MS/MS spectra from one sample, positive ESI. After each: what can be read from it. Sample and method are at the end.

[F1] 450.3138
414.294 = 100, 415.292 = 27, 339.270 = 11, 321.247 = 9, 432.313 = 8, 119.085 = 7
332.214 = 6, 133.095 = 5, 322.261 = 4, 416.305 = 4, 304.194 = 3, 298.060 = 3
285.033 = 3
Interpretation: Precursor loses 2 H2O to 414.294. Fragments with one fitting formula: 119.085 C9H11+. It comes off at 700 s.

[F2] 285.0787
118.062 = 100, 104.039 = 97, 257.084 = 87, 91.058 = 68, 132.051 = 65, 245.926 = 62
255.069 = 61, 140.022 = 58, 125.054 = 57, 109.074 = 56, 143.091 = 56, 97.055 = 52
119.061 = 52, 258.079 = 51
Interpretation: Precursor loses CO to 257.084, CH2O to 255.069. It comes off at 704 s.

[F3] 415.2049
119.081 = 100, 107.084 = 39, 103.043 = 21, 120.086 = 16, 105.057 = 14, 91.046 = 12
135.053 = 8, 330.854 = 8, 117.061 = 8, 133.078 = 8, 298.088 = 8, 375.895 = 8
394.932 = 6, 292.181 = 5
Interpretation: Best ion formula, uncertain: C22H32NaO6+. Much of the strong signal is not assigned to this ion. It comes off at 761 s.

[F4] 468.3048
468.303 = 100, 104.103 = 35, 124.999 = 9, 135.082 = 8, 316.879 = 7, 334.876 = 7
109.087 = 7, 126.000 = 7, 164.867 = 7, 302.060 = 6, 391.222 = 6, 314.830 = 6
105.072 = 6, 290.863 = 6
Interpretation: Best ion formula, uncertain: C22H47NO7P+. It comes off at 808 s.

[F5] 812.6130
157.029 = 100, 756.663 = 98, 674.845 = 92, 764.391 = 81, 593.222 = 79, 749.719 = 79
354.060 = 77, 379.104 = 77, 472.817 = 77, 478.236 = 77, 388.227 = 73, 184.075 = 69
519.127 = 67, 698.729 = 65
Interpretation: Likely the lipid PC 38:3 (C46H86NO8P, [M+H]+). Much of the strong signal is not assigned to this ion. It comes off at 822 s.

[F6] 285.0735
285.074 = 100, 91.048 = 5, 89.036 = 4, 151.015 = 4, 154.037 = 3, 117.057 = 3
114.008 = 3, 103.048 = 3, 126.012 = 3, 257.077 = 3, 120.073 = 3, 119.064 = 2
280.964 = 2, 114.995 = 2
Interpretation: Precursor loses CO to 257.077. It comes off at 865 s.

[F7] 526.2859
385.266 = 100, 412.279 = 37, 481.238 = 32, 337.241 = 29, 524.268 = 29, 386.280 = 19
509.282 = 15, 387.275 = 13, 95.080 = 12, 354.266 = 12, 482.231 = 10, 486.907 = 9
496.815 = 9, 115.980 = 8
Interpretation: A weak lead: LPE 22:6, C27H44NO7P, [M+H]+. A better scan would help confirm this. It comes off at 869 s.

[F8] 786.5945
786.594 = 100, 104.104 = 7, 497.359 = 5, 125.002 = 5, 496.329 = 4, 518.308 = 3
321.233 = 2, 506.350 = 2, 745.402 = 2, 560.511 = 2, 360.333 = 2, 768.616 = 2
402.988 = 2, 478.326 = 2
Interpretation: Best ion formula, uncertain: C44H85NO8P+. It comes off at 920 s.

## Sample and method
Source: Homo sapiens
Instrument: micrOTOF-Q II
Study design: Hospitalized patients with moderate or severe COVID-19 were enrolled in a randomized trial of chloroquine plus placebo versus chloroquine plus colchicine. Blood samples were profiled by LC-MS metabolomics to describe the clinical profile and systemic inflammation.
Material: blood
Clinical group: COVID-19 (SARS-CoV-2), hospitalized
Method: reverse phase C18, ESI positive, micrOTOF-Q II
Extract: acetonitrile-methanol (1:1)
Data set: Randomized clinical trial for the treatment of moderate to severe cases of the disease caused by the new coronavirus-2019 with chloroquine and placebo versus chloroquine and colchicine
